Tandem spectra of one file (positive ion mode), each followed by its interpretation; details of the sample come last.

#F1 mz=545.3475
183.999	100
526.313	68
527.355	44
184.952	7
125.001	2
Tentative composition C31H50N2O4P+. This ion alone may not settle the call. Some main peaks are unassigned, so the spectrum may be mixed. Elutes at 849 s.

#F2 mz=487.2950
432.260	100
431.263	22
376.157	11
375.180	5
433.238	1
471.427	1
Composition C29H44O4P+; not identified further. A better scan would help confirm this. Elutes at 850 s.

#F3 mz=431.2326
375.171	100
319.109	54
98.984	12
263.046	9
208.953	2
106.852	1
Mass differences fit C4H8 to 375.171. Candidate ion formulas, none certain: C25H36O4P+ 0.39. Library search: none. Elutes at 852 s.

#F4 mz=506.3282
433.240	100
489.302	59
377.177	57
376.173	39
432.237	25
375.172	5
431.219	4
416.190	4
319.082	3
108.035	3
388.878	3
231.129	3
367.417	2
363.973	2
Mass differences fit NH3 to 489.302. No confident formula. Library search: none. Elutes at 857 s.

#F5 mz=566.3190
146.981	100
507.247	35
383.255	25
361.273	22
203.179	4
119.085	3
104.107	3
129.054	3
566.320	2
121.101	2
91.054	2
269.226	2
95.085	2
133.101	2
Probably LPC 20:4, C28H50NO7P, as [M+Na]+. Elutes at 860 s.
Peak formulas, by exact mass: 566.320 C28H50NNaO7P+ (precursor) | 507.247 C25H41NaO7P+ | 361.273 C23H37O3+ | 146.981 C2H5NaO4P+

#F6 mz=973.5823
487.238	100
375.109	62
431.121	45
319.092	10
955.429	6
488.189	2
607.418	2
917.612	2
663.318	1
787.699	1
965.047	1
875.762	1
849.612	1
Tentative composition C58H87O8P2+. A better scan would help confirm this. Elutes at 865 s.

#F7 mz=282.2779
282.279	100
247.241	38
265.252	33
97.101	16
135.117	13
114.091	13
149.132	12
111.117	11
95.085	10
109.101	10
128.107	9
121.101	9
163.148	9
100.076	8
Tentatively the lipid FA 18:1 amide (C18H35NO, [M+H]+). Elutes at 868 s.
Peak formulas, by exact mass: 282.279 C18H36NO+ (precursor) | 265.252 C18H33O+ | 247.241 C18H31+ | 149.132 C11H17+ | 135.117 C10H15+ | 128.107 C7H14NO+ | 121.101 C9H13+ | 114.091 C6H12NO+ | 111.117 C8H15+ | 109.101 C8H13+ | 100.076 C5H10NO+ | 97.101 C7H13+ | 95.085 C7H11+

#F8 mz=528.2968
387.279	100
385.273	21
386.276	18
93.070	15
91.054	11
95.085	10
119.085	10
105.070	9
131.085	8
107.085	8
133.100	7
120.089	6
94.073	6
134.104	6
Mass differences fit C2H8NO4P to 387.279. Low-mass fragments fit 133.100 C10H13+, 131.085 C10H11+, 119.085 C9H11+, 107.085 C8H11+, 105.070 C8H9+, 95.085 C7H11+, 93.070 C7H9+, 91.054 C7H7+. No confident formula. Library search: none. Elutes at 871 s.

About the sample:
Organism or sample type: Mus musculus
MS platform: LTQ Orbitrap Velos
Study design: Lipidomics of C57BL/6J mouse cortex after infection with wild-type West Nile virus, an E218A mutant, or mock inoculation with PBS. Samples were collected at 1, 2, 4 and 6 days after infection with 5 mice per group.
Sample metadata: treatment: mock (PBS); time: 2 days; extract: MPLEx chloroform/methanol, lipid phase; method: LC-MS/MS lipidomics, positive mode, C18 150 mm; strain: C57BL/6J; material: brain cortex
Study: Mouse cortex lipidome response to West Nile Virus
